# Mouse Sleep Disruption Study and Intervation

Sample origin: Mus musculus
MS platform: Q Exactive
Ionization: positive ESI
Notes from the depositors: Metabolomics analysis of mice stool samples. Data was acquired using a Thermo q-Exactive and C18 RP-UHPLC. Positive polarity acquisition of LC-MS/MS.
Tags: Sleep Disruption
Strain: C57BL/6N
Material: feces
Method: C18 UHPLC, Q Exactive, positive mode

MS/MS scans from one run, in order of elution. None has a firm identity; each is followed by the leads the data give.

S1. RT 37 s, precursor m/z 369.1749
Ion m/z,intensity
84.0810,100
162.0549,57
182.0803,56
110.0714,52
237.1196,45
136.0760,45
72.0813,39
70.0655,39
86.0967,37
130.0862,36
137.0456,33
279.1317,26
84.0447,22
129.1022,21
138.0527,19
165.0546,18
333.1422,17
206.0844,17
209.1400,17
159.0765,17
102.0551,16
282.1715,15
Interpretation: Low-mass fragments fit 159.0765 C6H11N2O3+, 102.0551 C4H8NO2+, 86.0967 C5H12N+, 84.0810 C5H10N+, 84.0447 C4H6NO+, 72.0813 C4H10N+, 70.0655 C4H8N+.

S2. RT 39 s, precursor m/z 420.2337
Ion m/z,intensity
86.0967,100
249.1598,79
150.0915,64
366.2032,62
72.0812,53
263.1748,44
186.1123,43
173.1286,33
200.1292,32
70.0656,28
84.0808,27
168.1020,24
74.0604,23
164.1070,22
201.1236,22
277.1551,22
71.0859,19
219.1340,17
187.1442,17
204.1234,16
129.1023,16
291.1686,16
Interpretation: Mass differences fit 3 H2O to 366.2032. Low-mass fragments fit 86.0967 C5H12N+, 84.0808 C5H10N+, 74.0604 C3H8NO+, 72.0812 C4H10N+, 71.0859 C5H11+, 70.0656 C4H8N+.

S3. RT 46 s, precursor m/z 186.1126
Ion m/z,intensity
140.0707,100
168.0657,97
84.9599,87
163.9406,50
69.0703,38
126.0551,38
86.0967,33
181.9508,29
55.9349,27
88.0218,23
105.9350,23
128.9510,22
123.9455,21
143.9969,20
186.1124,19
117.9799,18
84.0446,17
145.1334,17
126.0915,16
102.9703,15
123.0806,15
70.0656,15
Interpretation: Tentative composition C9H16NO3+. Much of the strong signal is not assigned to this ion.

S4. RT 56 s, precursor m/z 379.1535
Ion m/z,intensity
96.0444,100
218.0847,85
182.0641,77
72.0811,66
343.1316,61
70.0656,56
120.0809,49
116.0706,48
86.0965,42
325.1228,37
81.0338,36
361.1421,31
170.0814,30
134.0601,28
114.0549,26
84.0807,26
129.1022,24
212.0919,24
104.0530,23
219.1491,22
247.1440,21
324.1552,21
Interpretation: Mass differences fit H2O to 361.1421, 2 H2O to 343.1316, 3 H2O to 325.1228. Ranked ion formulas (unconfirmed): C15H27N2O7S+, score 0.52. Top candidate: [M+H]+ of C15H26N2O7S. Under C15H27N2O7S+: main product ions: 361.1421 C15H25N2O6S+, 343.1316 C15H23N2O5S+, 325.1228 C15H21N2O4S+, 247.1440 C14H19N2O2+, 219.1491 C13H19N2O+, 218.0847 C9H16NO3S+, 212.0919 C10H14NO4+, 182.0641 C9H12NOS+, 170.0814 C8H12NO3+, 134.0601 C8H8NO+, 129.1022 C6H13N2O+, 120.0809 C8H10N+, 116.0706 C5H10NO2+, 114.0549 C5H8NO2+, 104.0530 C4H10NS+, 96.0444 C5H6NO+, 86.0965 C5H12N+, 84.0807 C5H10N+, 81.0338 C5H5O+, 72.0811 C4H10N+, 70.0656 C4H8N+.

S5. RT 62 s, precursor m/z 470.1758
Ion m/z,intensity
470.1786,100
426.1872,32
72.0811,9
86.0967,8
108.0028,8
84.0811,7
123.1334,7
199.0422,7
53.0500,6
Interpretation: Mass differences fit CO2 to 426.1872. Low-mass fragments fit 86.0967 C5H12N+, 84.0811 C5H10N+, 72.0811 C4H10N+.

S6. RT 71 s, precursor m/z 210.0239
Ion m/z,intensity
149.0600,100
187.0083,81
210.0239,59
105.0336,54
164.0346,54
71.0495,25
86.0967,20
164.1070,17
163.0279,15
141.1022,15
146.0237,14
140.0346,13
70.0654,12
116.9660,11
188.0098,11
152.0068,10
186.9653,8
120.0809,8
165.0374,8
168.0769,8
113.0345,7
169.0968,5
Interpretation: Low-mass fragments fit 140.0346 C6H6NO3+.

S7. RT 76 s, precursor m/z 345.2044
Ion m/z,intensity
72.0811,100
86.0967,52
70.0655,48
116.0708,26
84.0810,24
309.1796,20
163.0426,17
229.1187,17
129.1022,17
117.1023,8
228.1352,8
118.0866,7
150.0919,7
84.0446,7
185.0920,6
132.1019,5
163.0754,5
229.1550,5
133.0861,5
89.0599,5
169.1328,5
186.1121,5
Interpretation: Low-mass fragments fit 150.0919 C9H12NO+, 118.0866 C5H12NO2+, 117.1023 C5H13N2O+, 116.0708 C5H10NO2+, 86.0967 C5H12N+, 84.0810 C5H10N+, 84.0446 C4H6NO+, 72.0811 C4H10N+, 70.0655 C4H8N+.

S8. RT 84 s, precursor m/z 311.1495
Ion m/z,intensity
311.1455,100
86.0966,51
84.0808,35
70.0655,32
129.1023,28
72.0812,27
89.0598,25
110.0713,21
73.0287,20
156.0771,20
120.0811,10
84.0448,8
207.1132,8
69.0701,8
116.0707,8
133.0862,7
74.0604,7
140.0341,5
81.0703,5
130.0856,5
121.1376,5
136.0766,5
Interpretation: Low-mass fragments fit 136.0766 C8H10NO+, 120.0811 C8H10N+, 116.0707 C5H10NO2+, 89.0598 C4H9O2+, 86.0966 C5H12N+, 84.0808 C5H10N+, 84.0448 C4H6NO+, 81.0703 C6H9+, 74.0604 C3H8NO+, 73.0287 C3H5O2+, 72.0812 C4H10N+, 70.0655 C4H8N+, 69.0701 C5H9+.

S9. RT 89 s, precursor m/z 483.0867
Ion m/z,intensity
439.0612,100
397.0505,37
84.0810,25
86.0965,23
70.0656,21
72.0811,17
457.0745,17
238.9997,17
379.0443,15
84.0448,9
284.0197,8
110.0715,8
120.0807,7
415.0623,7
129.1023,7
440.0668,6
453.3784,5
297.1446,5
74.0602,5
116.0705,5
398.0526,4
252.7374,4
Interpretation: Low-mass fragments fit 120.0807 C8H10N+, 86.0965 C5H12N+, 84.0810 C5H10N+, 84.0448 C4H6NO+, 72.0811 C4H10N+, 70.0656 C4H8N+.

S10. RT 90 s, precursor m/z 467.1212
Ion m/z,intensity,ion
467.1215,100,precursor
369.1455,74,C15H26N2NaO5S+ (loss of H3PO4)
257.0933,41,
72.0812,31,C4H10N+
86.0966,30,C5H12N+
84.0812,23,C5H10N+
313.0817,21,
70.0656,21,C4H8N+
387.1572,19,C15H28N2NaO6S+ (loss of HPO3)
169.0970,19,C8H13N2O2+
84.0446,15,C4H6NO+
347.1647,14,
136.0760,12,C8H10NO+
370.1499,12,
129.1024,6,C6H13N2O+
120.0812,5,C8H10N+
449.1111,5,C15H27N2NaO8PS+ (loss of H2O)
116.0709,5,C5H10NO2+
267.0777,4,
110.0714,4,
127.0864,4,C6H11N2O+
102.0551,4,C4H8NO2+
Interpretation: C15H29N2NaO9PS+; most likely C15H29N2O9PS as [M+Na]+. No structure assigned. Likely class: Carboxylic acids and derivatives. This ion alone may not settle the call. (p = 0.87)

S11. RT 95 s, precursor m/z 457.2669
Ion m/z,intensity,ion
245.1133,100,C10H17N2O5+
70.0655,64,C4H8N+
86.0966,23,C5H12N+
185.1650,12,C10H21N2O+
72.0811,11,C4H10N+
246.1163,9,
252.0249,6,
84.0809,6,C5H10N+
324.1920,4,
116.0709,4,
129.1028,3,
148.0606,3,
354.2038,3,
84.0445,3,
110.0714,3,
102.0552,2,
213.1605,1,
256.1166,1,
130.0504,1,
286.0209,1,
74.0605,1,
Interpretation: C21H37N4O7+; most likely C21H36N4O7 as [M+H]+. No structure assigned. This scan alone may not settle the call. (p = 0.77)

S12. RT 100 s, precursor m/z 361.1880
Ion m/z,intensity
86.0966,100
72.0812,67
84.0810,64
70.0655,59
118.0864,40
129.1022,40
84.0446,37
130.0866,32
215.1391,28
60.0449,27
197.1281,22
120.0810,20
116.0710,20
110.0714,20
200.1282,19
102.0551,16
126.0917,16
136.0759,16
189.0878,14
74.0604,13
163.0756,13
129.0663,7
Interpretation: Low-mass fragments fit 130.0866 C6H12NO2+, 126.0917 C7H12NO+, 120.0810 C8H10N+, 118.0864 C5H12NO2+, 116.0710 C5H10NO2+, 102.0551 C4H8NO2+, 86.0966 C5H12N+, 84.0810 C5H10N+, 84.0446 C4H6NO+, 74.0604 C3H8NO+, 72.0812 C4H10N+, 70.0655 C4H8N+, 60.0449 C2H6NO+. Ranked ion formulas (unconfirmed): C18H25N4O4+, score 0.09.

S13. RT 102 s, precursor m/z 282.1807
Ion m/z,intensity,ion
100.0758,100,C5H10NO+
282.1818,78,precursor
89.0598,45,
84.0810,35,C5H10N+
236.1761,34,C13H22N3O+ (loss of CH2O2)
120.0809,31,C8H10N+
86.0966,23,C5H12N+
238.1916,22,C13H24N3O+ (loss of CO2)
72.0812,20,C4H10N+
69.0703,19,C5H9+
133.0857,17,
170.0426,17,
70.0655,15,C4H8N+
129.1022,12,C6H13N2O+
162.0586,11,
93.0700,9,C7H9+
116.0709,9,C5H10NO2+
265.0819,9,
110.0712,9,C5H8N3+
122.0965,5,C8H12N+
265.1417,5,
237.1796,5,
Interpretation: C14H24N3O3+; most likely C14H23N3O3 as [M+H]+. No structure assigned. (p = 0.72).
Structure candidates for C14H23N3O3 [M+H]+, most likely first: His-C8:0, CCCCCCCC(=O)NC(Cc1ncc[nH]1)C(=O)O 0.14; not listed 0.86

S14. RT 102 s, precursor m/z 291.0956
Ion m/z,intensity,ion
86.0966,100,C5H12N+
291.0953,81,precursor
72.0812,68,C4H10N+
84.0809,63,C5H10N+
70.0655,58,C4H8N+
116.0708,33,C5H10NO2+
246.0740,16,C11H13NNaO4+ (loss of CH3NO)
120.0808,14,C8H10N+
130.0864,13,C6H12NO2+
101.0599,13,C5H9O2+
129.1026,12,C6H13N2O+
128.0706,11,C6H10NO2+
110.0716,11,
84.0446,9,C4H6NO+
188.0703,9,C11H10NO2+
69.0702,9,C5H9+
81.0700,9,C6H9+
228.1242,9,
174.0560,8,C10H8NO2+
102.0551,7,C4H8NO2+
130.0651,7,C9H8N+
142.0864,7,C7H12NO2+
Interpretation: Tentative composition C12H16N2NaO5+. (p = 0.53)

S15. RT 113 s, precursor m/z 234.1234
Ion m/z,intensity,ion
234.1239,100,precursor
84.0810,21,C5H10N+
179.0696,16,C8H9N3O2+•
151.0755,14,C9H11O2+ (loss of C3H5N3)
179.1072,13,C11H15O2+ (loss of CHN3)
86.0966,13,C5H12N+
70.0654,11,C4H8N+
123.0806,9,C8H11O+
72.0811,9,C4H10N+
84.9598,8,
216.1139,8,C12H14N3O+ (loss of H2O)
172.1199,8,
110.0715,8,C5H8N3+
57.0704,5,C4H9+
210.9507,5,
215.0923,4,
197.0815,4,
105.0698,4,C8H9+
135.0806,4,C9H11O+ (loss of C3H5N3O)
120.0809,4,C8H10N+
81.0702,4,C6H9+
136.0755,3,C8H10NO+ (loss of C4H6N2O)
Interpretation: Tentative composition C12H16N3O2+. This spectrum alone may not be enough to confirm it. (p = 0.69)

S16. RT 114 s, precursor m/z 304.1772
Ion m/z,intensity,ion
118.0500,100,C4H8NO3+
72.0447,21,C3H6NO+
86.0967,15,C5H12N+
84.0810,13,C5H10N+
304.1736,12,precursor
72.0812,12,C4H10N+
159.0919,10,
158.1177,7,C8H16NO2+
70.0655,7,C4H8N+
120.0809,6,C8H10N+
84.0445,6,C4H6NO+
188.0709,6,C11H10NO2+
110.0714,5,
287.1402,5,
130.0498,5,C5H8NO3+
119.0539,5,
116.0708,4,C5H10NO2+
129.1024,4,
130.0863,4,C6H12NO2+
258.1699,4,
102.0550,3,
144.0808,3,
Interpretation: Tentative composition C14H26NO6+. (p = 0.62).
Structure candidates for C14H25NO6 [M+H]+, most likely first: CC(C)(C)OC(=O)CN(CC(=O)O)CC(=O)OC(C)(C)C 0.22; not listed 0.78

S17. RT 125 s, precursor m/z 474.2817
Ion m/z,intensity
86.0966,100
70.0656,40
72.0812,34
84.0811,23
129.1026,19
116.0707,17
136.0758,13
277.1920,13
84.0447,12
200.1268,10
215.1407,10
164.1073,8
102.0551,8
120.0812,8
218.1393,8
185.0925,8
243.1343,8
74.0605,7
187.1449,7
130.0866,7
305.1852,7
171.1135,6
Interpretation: Low-mass fragments fit 130.0866 C6H12NO2+, 129.1026 C6H13N2O+, 120.0812 C8H10N+, 116.0707 C5H10NO2+, 102.0551 C4H8NO2+, 86.0966 C5H12N+, 84.0811 C5H10N+, 84.0447 C4H6NO+, 74.0605 C3H8NO+, 72.0812 C4H10N+, 70.0656 C4H8N+.

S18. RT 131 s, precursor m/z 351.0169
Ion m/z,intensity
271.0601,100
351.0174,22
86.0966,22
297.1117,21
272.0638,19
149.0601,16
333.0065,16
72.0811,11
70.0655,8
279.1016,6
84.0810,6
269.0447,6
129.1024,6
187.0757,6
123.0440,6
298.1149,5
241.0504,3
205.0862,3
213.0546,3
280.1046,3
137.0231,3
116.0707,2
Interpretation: Mass differences fit H2O to 333.0065, SO3 to 271.0601. Low-mass fragments fit 86.0966 C5H12N+, 84.0810 C5H10N+, 72.0811 C4H10N+, 70.0655 C4H8N+.

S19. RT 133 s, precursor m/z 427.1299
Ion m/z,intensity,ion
329.1531,100,C15H25N2O4S+ (loss of H3PO4)
69.0340,34,C4H5O+
330.1562,19,
159.0590,18,C6H11N2OS+
142.0865,12,C7H12NO2+
261.1267,11,
184.0971,10,C9H14NO3+
129.0371,9,C6H9OS+
114.0374,9,C5H8NS+
99.0554,8,C4H7N2O+
120.0810,7,C8H10N+
243.1165,6,C11H19N2O2S+
227.0854,6,
86.0967,6,C5H12N+
72.0812,5,C4H10N+
70.0656,5,C4H8N+
183.0420,5,C5H12O5P+
124.0759,4,C7H10NO+
140.0707,4,C7H10NO2+
146.0635,4,
132.0481,4,
219.1495,3,
Interpretation: Tentatively CC=CC(=O)SCCNC(=O)CCNC(=O)C(O)C(C)(C)COP(=O)(O)O or a related isomer (C15H27N2O8PS, [M+H]+). Likely class: Carboxylic acids and derivatives. (p = 0.51).
Structure candidates for C15H27N2O8PS [M+H]+, most likely first: CC=CC(=O)SCCNC(=O)CCNC(=O)C(O)C(C)(C)COP(=O)(O)O 0.36; C=C(C)C(=O)SCCNC(=O)CCNC(=O)C(O)C(C)(C)COP(=O)(O)O (in silico) 0.04; CC(C)(COP(=O)(O)O)C(O)C(=O)NCCC(=O)NCCSC(=O)C1CC1 (in silico) 0.03; not listed 0.57

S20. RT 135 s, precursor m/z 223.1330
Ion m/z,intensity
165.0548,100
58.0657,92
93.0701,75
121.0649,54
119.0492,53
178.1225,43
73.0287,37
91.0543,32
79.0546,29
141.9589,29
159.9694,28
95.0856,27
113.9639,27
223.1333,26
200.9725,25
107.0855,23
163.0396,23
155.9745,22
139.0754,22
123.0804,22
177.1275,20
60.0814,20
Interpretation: Mass differences fit CH2O2 to 177.1275. Low-mass fragments fit 107.0855 C8H11+, 95.0856 C7H11+, 93.0701 C7H9+, 91.0543 C7H7+, 79.0546 C6H7+, 73.0287 C3H5O2+, 60.0814 C3H10N+, 58.0657 C3H8N+.

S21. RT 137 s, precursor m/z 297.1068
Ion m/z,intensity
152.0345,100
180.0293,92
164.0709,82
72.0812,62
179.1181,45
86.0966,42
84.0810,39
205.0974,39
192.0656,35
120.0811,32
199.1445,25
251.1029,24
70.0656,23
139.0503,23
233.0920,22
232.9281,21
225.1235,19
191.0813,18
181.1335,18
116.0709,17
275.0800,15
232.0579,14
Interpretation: Mass differences fit CH2O2 + H2O to 233.0920. Ranked ion formulas (unconfirmed): C13H17N2O6+, score 0.55. Top candidate: [M+H]+ of C13H16N2O6. Under C13H17N2O6+: fragment formulas: 251.1029 C12H15N2O4+, 233.0920 C12H13N2O3+, 225.1235 C11H17N2O3+, 205.0974 C11H13N2O2+, 192.0656 C10H10NO3+, 191.0813 C10H11N2O2+, 181.1335 C10H17N2O+, 180.0293 C8H6NO4+, 179.1181 C10H15N2O+, 164.0709 C9H10NO2+, 152.0345 C7H6NO3+, 139.0503 C6H7N2O2+, 120.0811 C8H10N+, 116.0709 C5H10NO2+, 86.0966 C5H12N+, 84.0810 C5H10N+, 72.0812 C4H10N+, 70.0656 C4H8N+.

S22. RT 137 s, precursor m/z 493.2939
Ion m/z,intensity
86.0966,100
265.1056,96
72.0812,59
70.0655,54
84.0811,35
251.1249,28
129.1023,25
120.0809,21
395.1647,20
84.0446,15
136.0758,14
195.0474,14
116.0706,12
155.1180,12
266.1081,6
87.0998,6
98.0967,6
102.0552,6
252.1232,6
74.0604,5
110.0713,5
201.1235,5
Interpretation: Low-mass fragments fit 120.0809 C8H10N+, 116.0706 C5H10NO2+, 102.0552 C4H8NO2+, 98.0967 C6H12N+, 86.0966 C5H12N+, 84.0811 C5H10N+, 84.0446 C4H6NO+, 74.0604 C3H8NO+, 72.0812 C4H10N+, 70.0655 C4H8N+.
